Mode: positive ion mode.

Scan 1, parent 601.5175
mz[93.0698]=174 [C7H9+]
mz[95.0854]=656 [C7H11+]
mz[97.1011]=202 [C7H13+]
mz[107.0856]=166 [C8H11+]
mz[109.1012]=450 [C8H13+]
mz[121.1013]=346 [C9H13+]
mz[123.1170]=263 [C9H15+]
mz[135.1171]=345 [C10H15+]
mz[137.1327]=123 [C10H17+]
mz[149.1327]=195 [C11H17+]
mz[163.1483]=116 [C12H19+]
mz[263.2375]=260 [C18H31O+]
mz[265.2528]=184 [C18H33O+]
mz[601.5200]=999 [C39H69O4+ (precursor)]
Best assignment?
Likely formula C39H70O5 ([M+H-H2O]+, ion C39H69O4+). Eluted at 27.7 min.

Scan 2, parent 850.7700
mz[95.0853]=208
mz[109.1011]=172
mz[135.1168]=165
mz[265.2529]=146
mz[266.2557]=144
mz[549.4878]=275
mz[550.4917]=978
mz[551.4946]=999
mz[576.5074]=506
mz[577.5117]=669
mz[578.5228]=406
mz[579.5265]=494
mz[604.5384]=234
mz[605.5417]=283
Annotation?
By mass alone: 135.1168 C10H15+, 109.1011 C8H13+, 95.0853 C7H11+. Eluted at 27.6 min.

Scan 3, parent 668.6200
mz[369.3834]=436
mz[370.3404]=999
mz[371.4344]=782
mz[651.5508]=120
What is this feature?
Ion formula probably C41H82NO5+. A better scan would help confirm this. Eluted at 28.3 min.

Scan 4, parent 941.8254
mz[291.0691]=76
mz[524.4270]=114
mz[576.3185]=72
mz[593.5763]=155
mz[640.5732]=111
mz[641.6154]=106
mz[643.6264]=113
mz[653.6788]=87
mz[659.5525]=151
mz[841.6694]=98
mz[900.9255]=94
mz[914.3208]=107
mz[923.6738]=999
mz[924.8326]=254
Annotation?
Composition C59H109N2O6+; not identified further. Another ion of the same compound would help confirm this. Eluted at 27.7 min.

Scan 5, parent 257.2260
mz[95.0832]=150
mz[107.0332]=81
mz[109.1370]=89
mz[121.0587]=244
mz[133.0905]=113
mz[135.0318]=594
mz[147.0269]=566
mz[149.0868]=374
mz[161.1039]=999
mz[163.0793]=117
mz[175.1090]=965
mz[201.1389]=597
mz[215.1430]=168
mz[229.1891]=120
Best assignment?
Composition C19H29+; not identified further. A better scan would help confirm this. Some main peaks are unassigned, so the spectrum may be mixed. Eluted at 28.4 min.

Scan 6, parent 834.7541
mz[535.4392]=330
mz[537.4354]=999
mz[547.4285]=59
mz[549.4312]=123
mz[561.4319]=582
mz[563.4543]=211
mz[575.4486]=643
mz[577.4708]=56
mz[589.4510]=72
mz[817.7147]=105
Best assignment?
Ion formula probably C52H100NO6+. A better scan would help confirm this. Eluted at 27.5 min.

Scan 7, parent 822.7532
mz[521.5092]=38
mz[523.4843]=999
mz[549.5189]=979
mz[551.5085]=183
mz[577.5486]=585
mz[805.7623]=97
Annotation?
Ion formula probably C51H100NO6+. Eluted at 27.6 min.

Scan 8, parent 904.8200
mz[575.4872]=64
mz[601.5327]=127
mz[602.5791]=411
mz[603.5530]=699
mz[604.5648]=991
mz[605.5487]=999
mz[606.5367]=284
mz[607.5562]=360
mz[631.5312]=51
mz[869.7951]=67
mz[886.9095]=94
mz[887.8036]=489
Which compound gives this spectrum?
Ion formula probably C57H108NO6+. The selected precursor is its M+2 isotope peak. Eluted at 28.2 min.

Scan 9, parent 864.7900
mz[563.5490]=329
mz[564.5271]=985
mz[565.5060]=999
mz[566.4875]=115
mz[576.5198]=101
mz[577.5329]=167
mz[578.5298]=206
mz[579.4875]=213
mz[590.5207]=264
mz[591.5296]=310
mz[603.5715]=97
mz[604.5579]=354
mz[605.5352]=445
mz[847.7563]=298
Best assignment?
Ion formula probably C54H104NO6+. The selected precursor is its M+2 isotope peak. Eluted at 27.9 min.

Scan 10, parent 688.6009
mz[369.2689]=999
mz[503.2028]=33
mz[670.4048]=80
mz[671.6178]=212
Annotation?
Ion formula probably C47H78NO2+. A better scan would help confirm this. Eluted at 27.7 min.

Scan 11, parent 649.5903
mz[95.0854]=94 [C7H11+]
mz[109.1012]=76 [C8H13+]
mz[135.1170]=62 [C10H15+]
mz[149.1327]=66 [C11H17+]
mz[301.2894]=61 [C22H37+]
mz[319.2634]=105 [C21H35O2+]
mz[321.2792]=91 [C21H37O2+]
mz[333.2792]=116 [C22H37O2+]
mz[347.2948]=74 [C23H39O2+]
mz[361.3108]=139 [C24H41O2+]
mz[373.3105]=121 [C25H41O2+]
mz[387.3261]=78 [C26H43O2+]
mz[441.3735]=83 [C30H49O2+]
mz[649.5928]=999 [C45H77O2+ (precursor)]
What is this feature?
A weak lead: CE 18:2, C45H76O2, [M+H]+. Eluted at 28.4 min.

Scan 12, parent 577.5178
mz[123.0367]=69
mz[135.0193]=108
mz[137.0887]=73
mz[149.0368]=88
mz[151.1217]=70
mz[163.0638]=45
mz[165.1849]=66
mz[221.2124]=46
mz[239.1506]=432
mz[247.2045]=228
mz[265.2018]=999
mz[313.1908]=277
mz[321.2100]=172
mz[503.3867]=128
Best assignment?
Composition C37H69O4+; not identified further. A better scan would help confirm this. Some main peaks are unassigned, so the spectrum may be mixed. Eluted at 28.1 min.

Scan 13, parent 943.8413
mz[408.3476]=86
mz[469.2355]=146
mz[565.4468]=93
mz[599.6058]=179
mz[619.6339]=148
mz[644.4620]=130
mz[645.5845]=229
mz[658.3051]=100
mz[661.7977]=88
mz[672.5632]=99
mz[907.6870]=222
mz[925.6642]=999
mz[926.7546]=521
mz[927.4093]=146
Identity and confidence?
Ion formula probably C59H111N2O6+. Another ion of the same compound would help confirm this. Eluted at 28.2 min.

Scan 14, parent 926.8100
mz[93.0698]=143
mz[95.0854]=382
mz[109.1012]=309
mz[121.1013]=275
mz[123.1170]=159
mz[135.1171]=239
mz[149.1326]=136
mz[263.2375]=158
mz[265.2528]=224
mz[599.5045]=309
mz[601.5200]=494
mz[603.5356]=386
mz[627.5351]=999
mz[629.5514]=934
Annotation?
Ion formula probably C59H106NO6+. Eluted at 27.7 min.

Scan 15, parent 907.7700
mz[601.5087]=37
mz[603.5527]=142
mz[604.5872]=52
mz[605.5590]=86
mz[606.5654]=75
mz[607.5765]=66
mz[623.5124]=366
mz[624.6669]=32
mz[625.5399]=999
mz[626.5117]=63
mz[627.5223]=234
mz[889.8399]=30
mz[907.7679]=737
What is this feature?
Likely formula C57H104O6 ([M+Na]+, ion C57H104NaO6+). Class: Glycerolipids. A better scan would help confirm this. Eluted at 28.2 min.

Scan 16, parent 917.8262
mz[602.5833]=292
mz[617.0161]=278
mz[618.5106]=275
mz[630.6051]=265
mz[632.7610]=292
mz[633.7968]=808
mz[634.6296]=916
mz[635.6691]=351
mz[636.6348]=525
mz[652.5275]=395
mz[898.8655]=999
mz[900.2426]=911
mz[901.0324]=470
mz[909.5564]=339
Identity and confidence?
Ion formula probably C57H109N2O6+. A better scan would help confirm this. Eluted at 28.1 min.

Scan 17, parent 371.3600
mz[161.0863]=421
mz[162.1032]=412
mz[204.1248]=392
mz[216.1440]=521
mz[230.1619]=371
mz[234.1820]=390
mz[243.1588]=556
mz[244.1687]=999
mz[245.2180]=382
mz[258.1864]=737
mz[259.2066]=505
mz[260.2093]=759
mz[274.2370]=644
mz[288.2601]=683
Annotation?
By mass alone: 162.1032 C9H12N3+. Eluted at 28.0 min.

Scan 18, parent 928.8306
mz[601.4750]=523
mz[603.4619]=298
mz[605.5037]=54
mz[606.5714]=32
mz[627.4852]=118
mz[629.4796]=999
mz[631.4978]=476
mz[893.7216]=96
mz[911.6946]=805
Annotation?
Composition C59H110NO6+; not identified further. A better scan would help confirm this. Some main peaks are unassigned, so the spectrum may be mixed. Eluted at 28.2 min.

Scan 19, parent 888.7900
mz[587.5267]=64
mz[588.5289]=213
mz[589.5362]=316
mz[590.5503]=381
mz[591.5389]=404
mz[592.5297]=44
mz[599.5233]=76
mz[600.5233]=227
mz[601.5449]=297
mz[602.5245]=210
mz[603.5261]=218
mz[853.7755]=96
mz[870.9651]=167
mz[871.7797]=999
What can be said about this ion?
Ion formula probably C56H104NO6+. The selected precursor is its M+2 isotope peak. Eluted at 27.5 min.

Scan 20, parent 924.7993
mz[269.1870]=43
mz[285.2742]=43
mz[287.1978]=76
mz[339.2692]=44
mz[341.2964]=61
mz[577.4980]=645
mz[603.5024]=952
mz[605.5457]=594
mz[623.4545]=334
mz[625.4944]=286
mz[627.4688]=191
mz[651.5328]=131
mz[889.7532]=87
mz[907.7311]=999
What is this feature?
Ion formula probably C59H106NO6+. Eluted at 27.7 min.

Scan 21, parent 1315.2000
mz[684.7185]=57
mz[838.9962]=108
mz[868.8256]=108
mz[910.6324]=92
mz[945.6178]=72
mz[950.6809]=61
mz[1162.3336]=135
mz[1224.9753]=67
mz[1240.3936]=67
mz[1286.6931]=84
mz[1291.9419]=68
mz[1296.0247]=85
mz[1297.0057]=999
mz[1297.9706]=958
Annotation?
Composition C90H156NO4+; not identified further. Another ion of the same compound would help confirm this. Some main peaks are unassigned, so the spectrum may be mixed. Eluted at 28.4 min.

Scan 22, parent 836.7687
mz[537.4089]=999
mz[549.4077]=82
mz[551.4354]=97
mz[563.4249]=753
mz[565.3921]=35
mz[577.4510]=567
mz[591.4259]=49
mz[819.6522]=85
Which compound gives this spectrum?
Composition C52H102NO6+; not identified further. A better scan would help confirm this. Some main peaks are unassigned, so the spectrum may be mixed. Eluted at 27.9 min.

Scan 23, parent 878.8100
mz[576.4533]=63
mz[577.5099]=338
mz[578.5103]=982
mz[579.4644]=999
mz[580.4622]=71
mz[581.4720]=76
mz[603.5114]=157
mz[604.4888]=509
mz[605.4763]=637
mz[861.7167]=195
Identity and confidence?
Ion formula probably C55H106NO6+. The selected precursor is its M+2 isotope peak. Eluted at 28.2 min.

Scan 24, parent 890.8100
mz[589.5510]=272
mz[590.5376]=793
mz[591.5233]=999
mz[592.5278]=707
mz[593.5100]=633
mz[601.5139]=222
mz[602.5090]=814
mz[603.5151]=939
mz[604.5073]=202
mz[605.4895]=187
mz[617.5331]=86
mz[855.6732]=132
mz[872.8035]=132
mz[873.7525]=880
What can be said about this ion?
Ion formula probably C56H106NO6+. The selected precursor is its M+2 isotope peak. Eluted at 28.0 min.

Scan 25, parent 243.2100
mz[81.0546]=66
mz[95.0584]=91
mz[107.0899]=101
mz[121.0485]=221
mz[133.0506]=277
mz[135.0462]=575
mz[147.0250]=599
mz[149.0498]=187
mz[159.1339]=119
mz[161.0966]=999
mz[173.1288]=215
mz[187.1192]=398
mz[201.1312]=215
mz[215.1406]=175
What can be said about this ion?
Composition C18H27+; not identified further. A better scan would help confirm this. Some main peaks are unassigned, so the spectrum may be mixed. Eluted at 28.4 min.

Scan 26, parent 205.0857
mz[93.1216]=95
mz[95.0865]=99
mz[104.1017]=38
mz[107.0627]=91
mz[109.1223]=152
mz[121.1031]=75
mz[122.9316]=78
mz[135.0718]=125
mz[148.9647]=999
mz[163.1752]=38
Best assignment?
Composition C12H13O3+; not identified further. A better scan would help confirm this. Some main peaks are unassigned, so the spectrum may be mixed. Eluted at 28.3 min.

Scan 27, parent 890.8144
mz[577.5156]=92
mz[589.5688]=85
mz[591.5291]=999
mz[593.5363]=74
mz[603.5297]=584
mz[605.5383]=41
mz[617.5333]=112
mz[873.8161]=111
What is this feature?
Composition C56H108NO6+; not identified further. Eluted at 28.5 min.

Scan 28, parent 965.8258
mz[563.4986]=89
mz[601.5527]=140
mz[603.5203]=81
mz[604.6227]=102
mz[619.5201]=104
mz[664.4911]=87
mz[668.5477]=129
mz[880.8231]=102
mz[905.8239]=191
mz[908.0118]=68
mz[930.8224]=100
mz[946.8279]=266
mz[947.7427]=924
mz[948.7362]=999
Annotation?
Ion formula probably C61H109N2O6+. Another ion of the same compound would help confirm this. Eluted at 27.5 min.

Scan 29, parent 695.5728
mz[147.1169]=37
mz[161.1328]=42 [C12H17+]
mz[327.2296]=999 [C20H32NaO2+]
mz[369.3520]=105 [C27H45+]
mz[695.5739]=783 [C47H76NaO2+ (precursor)]
Annotation?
Likely the lipid CE 20:4 (C47H76O2, [M+Na]+). Eluted at 28.0 min.

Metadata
Organism or sample type: Homo sapiens
Mass spectrometer: LTQ Velos ETD
Clinical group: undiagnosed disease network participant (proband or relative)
Material: blood plasma
Method: LC-MS/MS lipidomics, positive mode
Project: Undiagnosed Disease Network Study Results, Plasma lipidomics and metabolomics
